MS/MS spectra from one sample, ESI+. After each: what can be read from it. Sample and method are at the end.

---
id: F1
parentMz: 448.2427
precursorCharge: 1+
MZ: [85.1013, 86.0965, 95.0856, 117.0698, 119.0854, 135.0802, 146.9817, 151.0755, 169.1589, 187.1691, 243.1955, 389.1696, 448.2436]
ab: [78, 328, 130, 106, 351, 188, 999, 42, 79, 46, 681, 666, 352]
Likely the lipid LPC 11:0 (C19H40NO7P, [M+Na]+). Retention 225 s.
Assigned peaks: 448.2436 = precursor; 389.1696 = C16H31NaO7P+; 243.1955 = C14H27O3+; 187.1691 = C11H23O2+; 169.1589 = C11H21O+; 151.0755 = C9H11O2+; 146.9817 = C2H5NaO4P+; 135.0802 = C9H11O+; 119.0854 = C9H11+; 117.0698 = C9H9+; 95.0856 = C7H11+; 86.0965 = C5H12N+; 85.1013 = C6H13+

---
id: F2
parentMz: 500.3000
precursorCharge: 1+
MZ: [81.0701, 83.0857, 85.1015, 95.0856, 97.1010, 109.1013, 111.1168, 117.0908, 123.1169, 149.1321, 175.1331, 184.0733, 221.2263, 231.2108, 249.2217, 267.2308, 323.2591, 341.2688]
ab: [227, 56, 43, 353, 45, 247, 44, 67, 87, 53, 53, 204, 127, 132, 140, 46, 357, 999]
Formula candidates: C29H42NO6+, score 0.62; C22H47NO9P+, score 0.09. Under C29H42NO6+: peaks explained: 341.2688 C20H37O4+, 323.2591 C20H35O3+, 267.2308 C17H31O2+, 249.2217 C17H29O+, 231.2108 C17H27+, 221.2263 C16H29+, 175.1331 C9H19O3+, 149.1321 C11H17+, 123.1169 C9H15+, 117.0908 C6H13O2+, 111.1168 C8H15+, 109.1013 C8H13+, 97.1010 C7H13+, 95.0856 C7H11+, 85.1015 C6H13+, 83.0857 C6H11+, 81.0701 C6H9+. Retention 225 s.

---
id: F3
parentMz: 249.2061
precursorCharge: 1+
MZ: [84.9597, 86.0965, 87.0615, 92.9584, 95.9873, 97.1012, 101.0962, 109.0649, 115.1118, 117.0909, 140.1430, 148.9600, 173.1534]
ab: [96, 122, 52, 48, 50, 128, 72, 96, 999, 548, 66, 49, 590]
Fragments with one fitting formula: 140.1430 C9H18N+, 115.1118 C7H15O+, 101.0962 C6H13O+, 86.0965 C5H12N+. Retention 230 s.

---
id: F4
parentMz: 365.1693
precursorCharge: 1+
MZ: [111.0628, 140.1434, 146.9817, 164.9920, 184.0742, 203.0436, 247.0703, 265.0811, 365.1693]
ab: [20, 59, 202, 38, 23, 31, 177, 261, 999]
[M+Na]+ of C14H31O7P, probably bis(2-butoxyethyl) 2-hydroxyethyl phosphate, CCCCOCCOP(=O)(OCCO)OCCOCCCC. Class: Organic phosphoric acids and derivatives. Retention 232 s.
Possible structures for C14H31O7P [M+Na]+ (probability): bis(2-butoxyethyl) 2-hydroxyethyl phosphate, CCCCOCCOP(=O)(OCCO)OCCOCCCC: 73%; other: 27%
Assigned peaks: 365.1693 = precursor; 265.0811 = C8H19NaO6P+; 247.0703 = C8H17NaO5P+; 203.0436 = C6H13NaO4P+; 164.9920 = C2H7NaO5P+; 146.9817 = C2H5NaO4P+

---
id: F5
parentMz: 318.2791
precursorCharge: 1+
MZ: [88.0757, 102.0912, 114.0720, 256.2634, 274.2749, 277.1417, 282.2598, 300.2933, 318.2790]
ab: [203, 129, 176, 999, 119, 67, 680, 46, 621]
Tentative composition C21H36NO+. This spectrum alone may not be enough to confirm it. Retention 242 s.

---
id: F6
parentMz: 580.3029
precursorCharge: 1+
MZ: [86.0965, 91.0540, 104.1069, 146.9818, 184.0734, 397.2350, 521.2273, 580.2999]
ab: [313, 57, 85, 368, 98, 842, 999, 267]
A weak lead: LPC 20:5;O, C28H48NO8P, [M+Na]+. Retention 244 s.
Assigned peaks: 580.2999 = precursor; 521.2273 = C25H39NaO8P+; 146.9818 = C2H5NaO4P+; 104.1069 = C5H14NO+; 91.0540 = C7H7+; 86.0965 = C5H12N+

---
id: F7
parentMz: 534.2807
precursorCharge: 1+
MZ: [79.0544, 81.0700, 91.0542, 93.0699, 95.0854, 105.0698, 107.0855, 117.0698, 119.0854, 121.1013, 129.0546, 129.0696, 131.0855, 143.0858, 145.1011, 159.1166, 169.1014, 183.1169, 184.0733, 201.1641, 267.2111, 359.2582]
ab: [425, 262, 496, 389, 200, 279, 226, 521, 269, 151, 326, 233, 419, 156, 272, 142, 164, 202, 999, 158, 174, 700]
Tentative composition C25H45NO9P+. Another ion of the same compound would help confirm this. Retention 244 s.
Assigned peaks: 359.2582 = C23H35O3+; 267.2111 = C20H27+; 201.1641 = C15H21+; 183.1169 = C14H15+; 169.1014 = C13H13+; 159.1166 = C12H15+; 145.1011 = C11H13+; 143.0858 = C11H11+; 131.0855 = C10H11+; 129.0696 = C10H9+; 129.0546 = C6H9O3+; 121.1013 = C9H13+; 119.0854 = C9H11+; 117.0698 = C9H9+; 107.0855 = C8H11+; 105.0698 = C8H9+; 95.0854 = C7H11+; 93.0699 = C7H9+; 91.0542 = C7H7+; 81.0700 = C6H9+; 79.0544 = C6H7+

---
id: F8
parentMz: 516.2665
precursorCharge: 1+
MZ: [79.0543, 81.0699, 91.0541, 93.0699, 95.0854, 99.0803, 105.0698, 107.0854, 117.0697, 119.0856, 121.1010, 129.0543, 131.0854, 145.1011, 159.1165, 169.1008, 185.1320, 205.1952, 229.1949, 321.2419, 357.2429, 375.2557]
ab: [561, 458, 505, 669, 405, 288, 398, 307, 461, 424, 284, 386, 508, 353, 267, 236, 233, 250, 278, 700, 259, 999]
Fragments with one fitting formula: 169.1008 C13H13+, 159.1165 C12H15+, 145.1011 C11H13+, 131.0854 C10H11+, 121.1010 C9H13+, 119.0856 C9H11+, 117.0697 C9H9+, 107.0854 C8H11+, 105.0698 C8H9+, 95.0854 C7H11+, 93.0699 C7H9+, 91.0541 C7H7+, 81.0699 C6H9+, 79.0543 C6H7+. Possible markers: 91.0541 (benzyl or tropylium). Retention 245 s.

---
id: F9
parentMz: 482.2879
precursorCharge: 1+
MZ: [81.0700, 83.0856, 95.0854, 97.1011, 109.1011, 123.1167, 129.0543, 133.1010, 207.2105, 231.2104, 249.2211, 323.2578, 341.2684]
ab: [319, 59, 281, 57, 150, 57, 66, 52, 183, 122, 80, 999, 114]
Composition C22H45NO8P+; not identified further. Class: Glycerophospholipids. This scan alone may not settle the call. Retention 246 s.
Assigned peaks: 341.2684 = C20H37O4+; 323.2578 = C20H35O3+; 249.2211 = C17H29O+; 231.2104 = C17H27+; 207.2105 = C15H27+; 133.1010 = C10H13+; 129.0543 = C6H9O3+; 123.1167 = C9H15+; 109.1011 = C8H13+; 97.1011 = C7H13+; 95.0854 = C7H11+; 83.0856 = C6H11+; 81.0700 = C6H9+

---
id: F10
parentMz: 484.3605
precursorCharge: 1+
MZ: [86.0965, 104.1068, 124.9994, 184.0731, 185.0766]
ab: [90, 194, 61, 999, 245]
Fragments with one fitting formula: 104.1068 C5H14NO+, 86.0965 C5H12N+. Possible markers: 104.1068 (choline). Retention 246 s.

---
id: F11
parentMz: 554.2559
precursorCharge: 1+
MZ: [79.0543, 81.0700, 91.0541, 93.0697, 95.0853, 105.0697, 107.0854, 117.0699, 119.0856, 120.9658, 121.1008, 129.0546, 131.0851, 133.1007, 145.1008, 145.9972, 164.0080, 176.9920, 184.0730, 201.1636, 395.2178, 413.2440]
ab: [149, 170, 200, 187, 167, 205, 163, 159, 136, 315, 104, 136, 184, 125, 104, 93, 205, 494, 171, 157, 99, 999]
Fragments with one fitting formula: 145.1008 C11H13+, 133.1007 C10H13+, 131.0851 C10H11+, 129.0546 C6H9O3+, 121.1008 C9H13+, 119.0856 C9H11+, 117.0699 C9H9+, 107.0854 C8H11+, 105.0697 C8H9+, 95.0853 C7H11+, 93.0697 C7H9+, 91.0541 C7H7+, 81.0700 C6H9+, 79.0543 C6H7+. Possible markers: 91.0541 (benzyl or tropylium). Retention 247 s.

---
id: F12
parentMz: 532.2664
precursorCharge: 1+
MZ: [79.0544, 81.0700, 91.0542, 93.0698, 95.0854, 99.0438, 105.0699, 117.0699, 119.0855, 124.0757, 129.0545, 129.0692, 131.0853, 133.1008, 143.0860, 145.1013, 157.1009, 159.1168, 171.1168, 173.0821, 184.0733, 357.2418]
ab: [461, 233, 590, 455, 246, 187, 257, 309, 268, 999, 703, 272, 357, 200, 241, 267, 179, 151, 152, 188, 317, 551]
Fragments with one fitting formula: 171.1168 C13H15+, 159.1168 C12H15+, 157.1009 C12H13+, 145.1013 C11H13+, 143.0860 C11H11+, 133.1008 C10H13+, 131.0853 C10H11+, 129.0692 C10H9+, 119.0855 C9H11+, 117.0699 C9H9+, 105.0699 C8H9+, 95.0854 C7H11+, 93.0698 C7H9+, 91.0542 C7H7+, 81.0700 C6H9+, 79.0544 C6H7+. Possible markers: 91.0542 (benzyl or tropylium). Formula candidates: C25H43NO9P+, score 0.46. Retention 248 s.

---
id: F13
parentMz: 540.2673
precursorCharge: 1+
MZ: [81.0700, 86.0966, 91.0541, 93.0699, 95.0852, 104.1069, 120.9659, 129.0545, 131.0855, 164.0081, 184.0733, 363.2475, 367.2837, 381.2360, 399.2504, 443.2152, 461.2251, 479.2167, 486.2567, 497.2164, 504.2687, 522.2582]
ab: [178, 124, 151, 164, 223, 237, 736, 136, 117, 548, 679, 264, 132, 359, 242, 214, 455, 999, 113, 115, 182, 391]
Losses from the precursor: H2O to 522.2582. Fragments with one fitting formula: 131.0855 C10H11+, 104.1069 C5H14NO+, 95.0852 C7H11+, 93.0699 C7H9+, 91.0541 C7H7+, 86.0966 C5H12N+, 81.0700 C6H9+. Possible markers: 104.1069 (choline), 91.0541 (benzyl or tropylium). Retention 255 s.

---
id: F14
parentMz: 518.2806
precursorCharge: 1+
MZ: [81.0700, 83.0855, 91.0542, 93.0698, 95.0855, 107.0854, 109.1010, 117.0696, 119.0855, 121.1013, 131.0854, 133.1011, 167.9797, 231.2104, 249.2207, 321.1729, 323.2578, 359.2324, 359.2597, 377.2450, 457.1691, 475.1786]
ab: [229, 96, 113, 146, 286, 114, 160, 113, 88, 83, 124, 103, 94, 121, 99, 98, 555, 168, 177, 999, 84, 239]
Fragments with one fitting formula: 133.1011 C10H13+, 131.0854 C10H11+, 121.1013 C9H13+, 119.0855 C9H11+, 117.0696 C9H9+, 109.1010 C8H13+, 107.0854 C8H11+, 95.0855 C7H11+, 93.0698 C7H9+, 91.0542 C7H7+, 83.0855 C6H11+, 81.0700 C6H9+. Retention 255 s.

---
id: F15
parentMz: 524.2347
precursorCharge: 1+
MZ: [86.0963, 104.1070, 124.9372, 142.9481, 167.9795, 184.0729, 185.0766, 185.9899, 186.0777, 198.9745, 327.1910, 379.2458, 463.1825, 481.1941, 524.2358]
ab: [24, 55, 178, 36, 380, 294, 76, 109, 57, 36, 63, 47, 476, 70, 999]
Fragments with one fitting formula: 104.1070 C5H14NO+, 86.0963 C5H12N+. Retention 256 s.

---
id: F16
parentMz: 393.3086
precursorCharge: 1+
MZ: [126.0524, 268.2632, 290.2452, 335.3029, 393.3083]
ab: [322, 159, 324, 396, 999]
Likely Myristamidopropyl betaine, CCCCCCCCCCCCCC(=O)NCCC[N+](C)(C)CC(=O)[O-] or a close isomer (C21H42N2O3, [M+Na]+). Class: Carboxylic acids and derivatives. Retention 264 s.
Possible structures for C21H42N2O3 [M+Na]+ (probability): Myristamidopropyl betaine, CCCCCCCCCCCCCC(=O)NCCC[N+](C)(C)CC(=O)[O-]: 74%; other: 26%
Assigned peaks: 393.3083 = precursor; 335.3029 = C19H40N2NaO+; 290.2452 = C17H33NNaO+; 268.2632 = C17H34NO+; 126.0524 = C4H9NNaO2+

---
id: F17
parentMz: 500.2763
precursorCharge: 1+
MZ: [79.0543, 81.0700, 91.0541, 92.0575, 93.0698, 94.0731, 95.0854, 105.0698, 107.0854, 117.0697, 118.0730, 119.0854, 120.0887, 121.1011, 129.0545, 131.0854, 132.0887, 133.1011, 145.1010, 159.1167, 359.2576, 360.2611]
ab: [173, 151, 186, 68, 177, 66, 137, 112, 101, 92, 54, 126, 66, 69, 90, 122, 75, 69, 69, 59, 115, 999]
Composition C25H43NO7P+; not identified further. Class: Glycerophospholipids. Retention 266 s.
Assigned peaks: 359.2576 = C23H35O3+; 159.1167 = C12H15+; 145.1010 = C11H13+; 133.1011 = C10H13+; 131.0854 = C10H11+; 129.0545 = C6H9O3+; 121.1011 = C9H13+; 119.0854 = C9H11+; 117.0697 = C9H9+; 107.0854 = C8H11+; 105.0698 = C8H9+; 95.0854 = C7H11+; 93.0698 = C7H9+; 91.0541 = C7H7+; 81.0700 = C6H9+; 79.0543 = C6H7+

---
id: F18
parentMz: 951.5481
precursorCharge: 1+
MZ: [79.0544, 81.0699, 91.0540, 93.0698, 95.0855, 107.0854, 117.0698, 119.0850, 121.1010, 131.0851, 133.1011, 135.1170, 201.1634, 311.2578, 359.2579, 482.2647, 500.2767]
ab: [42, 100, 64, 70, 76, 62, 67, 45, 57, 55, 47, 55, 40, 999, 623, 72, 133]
A weak lead: LPE 18:3, C23H42NO7P, [2M+H]+. Another ion of the same compound would help confirm this. Retention 268 s.
Assigned peaks: 311.2578 = C19H35O3+; 201.1634 = C15H21+; 135.1170 = C10H15+; 133.1011 = C10H13+; 131.0851 = C10H11+; 121.1010 = C9H13+; 119.0850 = C9H11+; 117.0698 = C9H9+; 107.0854 = C8H11+; 95.0855 = C7H11+; 93.0698 = C7H9+; 91.0540 = C7H7+; 81.0699 = C6H9+; 79.0544 = C6H7+

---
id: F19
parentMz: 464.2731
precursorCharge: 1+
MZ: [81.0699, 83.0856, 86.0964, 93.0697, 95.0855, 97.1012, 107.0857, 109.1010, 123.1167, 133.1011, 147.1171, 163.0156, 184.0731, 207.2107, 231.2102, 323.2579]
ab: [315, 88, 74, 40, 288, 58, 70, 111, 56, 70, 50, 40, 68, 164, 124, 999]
Fragments with one fitting formula: 147.1171 C11H15+, 133.1011 C10H13+, 123.1167 C9H15+, 109.1010 C8H13+, 107.0857 C8H11+, 97.1012 C7H13+, 95.0855 C7H11+, 86.0964 C5H12N+, 83.0856 C6H11+, 81.0699 C6H9+. Retention 272 s.

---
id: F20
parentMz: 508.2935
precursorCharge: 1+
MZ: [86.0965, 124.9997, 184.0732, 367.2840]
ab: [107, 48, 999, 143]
Fragments with one fitting formula: 86.0965 C5H12N+. Formula candidates: C24H48NO6P2+, score 0.21. Retention 281 s.

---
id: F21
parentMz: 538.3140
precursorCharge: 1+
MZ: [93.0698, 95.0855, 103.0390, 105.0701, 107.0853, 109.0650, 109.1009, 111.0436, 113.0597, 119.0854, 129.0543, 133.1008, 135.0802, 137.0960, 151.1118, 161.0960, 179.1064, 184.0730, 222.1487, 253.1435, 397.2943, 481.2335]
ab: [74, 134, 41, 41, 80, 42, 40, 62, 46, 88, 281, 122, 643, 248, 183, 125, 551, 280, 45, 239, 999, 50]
Tentative composition C25H49NO9P+. Class: Glycerophospholipids. Retention 283 s.
Assigned peaks: 397.2943 = C23H41O5+; 253.1435 = C14H21O4+; 222.1487 = C13H20NO2+; 179.1064 = C11H15O2+; 161.0960 = C11H13O+; 151.1118 = C10H15O+; 137.0960 = C9H13O+; 135.0802 = C9H11O+; 133.1008 = C10H13+; 129.0543 = C6H9O3+; 119.0854 = C9H11+; 113.0597 = C6H9O2+; 111.0436 = C6H7O2+; 109.1009 = C8H13+; 109.0650 = C7H9O+; 107.0853 = C8H11+; 105.0701 = C8H9+; 103.0390 = C4H7O3+; 95.0855 = C7H11+; 93.0698 = C7H9+

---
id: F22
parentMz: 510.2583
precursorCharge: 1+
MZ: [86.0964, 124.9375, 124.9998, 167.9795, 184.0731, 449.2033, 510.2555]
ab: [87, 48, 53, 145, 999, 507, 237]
Fragments with one fitting formula: 86.0964 C5H12N+. Formula candidates: C21H41N3O9P+, score 0.17. Retention 286 s.

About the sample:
Organism: Tunicata
Instrument: 6545 Q-TOF LC/MS
Preparation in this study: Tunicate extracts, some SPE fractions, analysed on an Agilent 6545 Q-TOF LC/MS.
Method: Agilent 6545 Q-TOF LC/MS
Material: tunicate
Title: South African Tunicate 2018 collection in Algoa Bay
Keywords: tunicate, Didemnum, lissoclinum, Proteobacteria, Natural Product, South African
